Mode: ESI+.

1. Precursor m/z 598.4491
81.0247; 30
82.0300; 7
99.0740; 7
101.0932; 18
115.1084; 88
117.0871; 28
173.1525; 100 = C10H21O2+
174.1540; 12
175.1371; 17
185.1333; 60 = C14H17+
214.1535; 75
231.1964; 64
233.1708; 18
243.1750; 46 = C17H23O+
255.1517; 7
272.1960; 16
272.7047; 8
289.2418; 9
291.2158; 10 = C15H31O5+
348.2881; 6
359.2578; 6
369.2596; 15
371.2429; 10
429.2840; 21
445.3172; 6
487.3282; 11
515.3914; 10 = C29H55O7+ (CH9NO3 lost)
545.3756; 6
Ion formula probably C30H64NO10+. A better scan would help confirm this. RT = 379 s

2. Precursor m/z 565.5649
220.0600; 2
244.1637; 3
251.1072; 3
281.2961; 17 = C18H37N2+
282.2799; 100 = C18H36NO+
283.2836; 13
299.3068; 16 = C18H39N2O+
309.3279; 16 = C20H41N2+
310.3105; 78 = C20H40NO+
310.3837; 2
310.7038; 3
311.3124; 14
327.3384; 17 = C20H43N2O+
328.3423; 2
563.3825; 3
565.5687; 92 = C36H73N2O2+ (precursor)
[M+H]+ of C36H72N2O2; probably N-[2-(hexadecanoylamino)ethyl]octadecanamide, CCCCCCCCCCCCCCCCCC(=O)NCCNC(=O)CCCCCCCCCCCCCCC or a near isomer. Class: Fatty Acyls. RT = 440 s.
Chance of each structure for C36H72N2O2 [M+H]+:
  N-[2-(hexadecanoylamino)ethyl]octadecanamide, CCCCCCCCCCCCCCCCCC(=O)NCCNC(=O)CCCCCCCCCCCCCCC, p=0.72
  something else, p=0.28

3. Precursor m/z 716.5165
81.0259; 50
87.0391; 14
101.0922; 16
115.1093; 97
117.0859; 29
159.1349; 10
173.1521; 92 = C10H21O2+
175.1298; 31
185.1324; 57 = C14H17+
195.1550; 9
214.1543; 100
231.1965; 35
233.1748; 30 = C12H25O4+
234.1769; 11
243.1783; 23
244.1635; 12
255.1531; 11
272.1958; 33
272.7033; 14
289.2358; 11 = C16H33O4+
298.7394; 12
301.2194; 23
301.7205; 9
330.2427; 13 = C21H32NO2+
369.2627; 14 = C21H37O5+
387.2823; 9
543.3811; 15
601.4254; 11 = C33H61O9+
Ion formula probably C35H74NO13+. The call may need more than this one scan. RT = 418 s

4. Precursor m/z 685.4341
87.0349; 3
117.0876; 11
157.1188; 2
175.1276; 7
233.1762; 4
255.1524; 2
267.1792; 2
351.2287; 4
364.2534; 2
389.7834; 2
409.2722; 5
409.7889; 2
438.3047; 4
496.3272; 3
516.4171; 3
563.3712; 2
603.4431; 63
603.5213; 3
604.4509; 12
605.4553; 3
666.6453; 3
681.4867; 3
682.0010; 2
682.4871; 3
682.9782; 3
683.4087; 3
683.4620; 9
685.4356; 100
The ion is C42H63NaO4P+. Another ion of the same compound would help confirm this. RT = 382 s

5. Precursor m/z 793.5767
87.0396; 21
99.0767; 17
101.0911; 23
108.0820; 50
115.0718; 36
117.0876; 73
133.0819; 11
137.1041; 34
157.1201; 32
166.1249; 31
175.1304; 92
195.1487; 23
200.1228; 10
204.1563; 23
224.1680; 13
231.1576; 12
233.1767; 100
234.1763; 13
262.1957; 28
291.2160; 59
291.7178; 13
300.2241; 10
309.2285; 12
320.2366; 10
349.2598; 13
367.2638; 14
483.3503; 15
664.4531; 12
Ion formula probably C46H82O8P+. Another ion of the same compound would help confirm this. RT = 383 s

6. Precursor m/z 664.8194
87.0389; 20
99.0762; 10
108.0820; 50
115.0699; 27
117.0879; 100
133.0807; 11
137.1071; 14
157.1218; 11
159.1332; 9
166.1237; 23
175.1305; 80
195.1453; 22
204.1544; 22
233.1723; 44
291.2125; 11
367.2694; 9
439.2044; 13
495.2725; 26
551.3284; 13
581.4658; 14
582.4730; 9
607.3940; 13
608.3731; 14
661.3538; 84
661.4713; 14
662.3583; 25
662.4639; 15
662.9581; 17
Low-mass fragments fit 137.1071 C8H13N2+. No confident formula. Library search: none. RT = 379 s

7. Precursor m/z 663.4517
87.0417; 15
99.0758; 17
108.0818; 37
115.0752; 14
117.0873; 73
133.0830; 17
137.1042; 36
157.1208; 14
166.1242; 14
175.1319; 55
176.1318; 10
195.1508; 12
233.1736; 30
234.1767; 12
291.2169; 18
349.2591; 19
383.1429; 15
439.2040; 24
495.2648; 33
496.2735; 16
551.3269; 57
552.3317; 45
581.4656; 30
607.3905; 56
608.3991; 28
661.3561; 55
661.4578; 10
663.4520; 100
Ion formula probably C42H64O4P+. A better scan would help confirm this. RT = 381 s

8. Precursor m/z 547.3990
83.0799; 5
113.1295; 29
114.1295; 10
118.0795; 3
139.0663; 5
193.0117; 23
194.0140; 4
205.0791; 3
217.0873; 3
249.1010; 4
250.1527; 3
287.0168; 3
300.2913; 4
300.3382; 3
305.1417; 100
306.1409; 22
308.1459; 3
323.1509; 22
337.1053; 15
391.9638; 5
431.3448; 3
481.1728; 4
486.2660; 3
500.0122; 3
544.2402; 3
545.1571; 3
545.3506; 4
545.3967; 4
The ion is C33H55O6+. A better scan would help confirm this. Some main peaks are unassigned, so the spectrum may be mixed. RT = 431 s

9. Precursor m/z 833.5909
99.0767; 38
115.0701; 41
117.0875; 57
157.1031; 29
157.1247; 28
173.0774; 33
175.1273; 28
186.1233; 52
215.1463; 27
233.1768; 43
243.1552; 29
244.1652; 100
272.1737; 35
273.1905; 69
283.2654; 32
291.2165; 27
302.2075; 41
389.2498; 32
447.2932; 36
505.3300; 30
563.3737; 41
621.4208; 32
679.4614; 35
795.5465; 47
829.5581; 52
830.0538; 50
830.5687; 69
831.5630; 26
A weak lead: PC 40:7, C48H82NO8P, [M+H]+. What was isolated is the M+1 isotope of that ion. RT = 391 s

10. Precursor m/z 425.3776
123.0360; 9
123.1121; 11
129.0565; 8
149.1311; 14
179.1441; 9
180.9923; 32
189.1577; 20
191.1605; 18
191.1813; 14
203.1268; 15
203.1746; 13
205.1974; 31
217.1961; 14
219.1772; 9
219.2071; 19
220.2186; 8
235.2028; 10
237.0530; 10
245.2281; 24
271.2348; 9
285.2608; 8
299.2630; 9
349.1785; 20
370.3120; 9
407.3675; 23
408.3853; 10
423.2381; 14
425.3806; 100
Ion formula probably C30H49O+. RT = 391 s

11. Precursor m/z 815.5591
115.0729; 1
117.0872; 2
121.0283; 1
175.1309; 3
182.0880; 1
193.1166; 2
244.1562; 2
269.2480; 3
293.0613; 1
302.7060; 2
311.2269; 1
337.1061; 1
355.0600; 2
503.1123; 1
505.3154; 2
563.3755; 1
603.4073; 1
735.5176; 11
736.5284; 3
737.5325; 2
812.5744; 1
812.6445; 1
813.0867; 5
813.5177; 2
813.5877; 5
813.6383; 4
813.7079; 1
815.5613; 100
Ion formula probably C46H81NaO8P+. Another ion of the same compound would help confirm this. RT = 381 s

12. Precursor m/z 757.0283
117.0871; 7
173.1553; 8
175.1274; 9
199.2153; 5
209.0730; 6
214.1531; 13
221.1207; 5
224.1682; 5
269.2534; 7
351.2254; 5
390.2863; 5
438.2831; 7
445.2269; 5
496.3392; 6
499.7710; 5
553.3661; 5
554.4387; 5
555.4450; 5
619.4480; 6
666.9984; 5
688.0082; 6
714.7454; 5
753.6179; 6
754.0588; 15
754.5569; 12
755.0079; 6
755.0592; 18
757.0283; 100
No confident formula. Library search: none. RT = 429 s

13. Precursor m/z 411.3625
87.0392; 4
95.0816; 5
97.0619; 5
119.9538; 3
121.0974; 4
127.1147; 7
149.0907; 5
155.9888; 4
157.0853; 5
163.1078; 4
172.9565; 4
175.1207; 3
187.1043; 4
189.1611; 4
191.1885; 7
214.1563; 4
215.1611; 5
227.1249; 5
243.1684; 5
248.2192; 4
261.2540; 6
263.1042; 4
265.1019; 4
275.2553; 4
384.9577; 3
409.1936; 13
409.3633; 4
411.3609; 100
Ion formula probably C29H47O+. Another ion of the same compound would help confirm this. RT = 420 s

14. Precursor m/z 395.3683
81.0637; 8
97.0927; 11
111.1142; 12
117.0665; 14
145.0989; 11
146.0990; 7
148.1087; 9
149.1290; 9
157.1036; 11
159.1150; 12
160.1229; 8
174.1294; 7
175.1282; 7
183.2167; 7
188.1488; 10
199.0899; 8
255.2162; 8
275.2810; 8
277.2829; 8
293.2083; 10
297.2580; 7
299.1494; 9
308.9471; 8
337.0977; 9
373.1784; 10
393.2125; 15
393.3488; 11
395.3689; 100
Ion formula probably C29H47+. A better scan would help confirm this. RT = 402 s

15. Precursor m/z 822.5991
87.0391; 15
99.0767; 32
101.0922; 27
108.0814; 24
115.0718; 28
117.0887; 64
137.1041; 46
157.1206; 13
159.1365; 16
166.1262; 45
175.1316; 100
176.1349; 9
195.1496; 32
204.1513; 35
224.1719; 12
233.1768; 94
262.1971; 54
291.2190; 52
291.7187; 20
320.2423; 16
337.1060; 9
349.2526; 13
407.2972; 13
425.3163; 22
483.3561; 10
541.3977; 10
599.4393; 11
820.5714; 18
Low-mass fragments fit 108.0814 C7H10N+. No confident formula. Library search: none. RT = 392 s

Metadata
Sample origin: Homo sapiens
MS platform: maXis
Study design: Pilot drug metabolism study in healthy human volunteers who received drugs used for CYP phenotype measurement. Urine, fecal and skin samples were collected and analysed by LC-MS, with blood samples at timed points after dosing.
Material: skin
Clinical group: healthy
Data set: DrugMetabolism
Tags: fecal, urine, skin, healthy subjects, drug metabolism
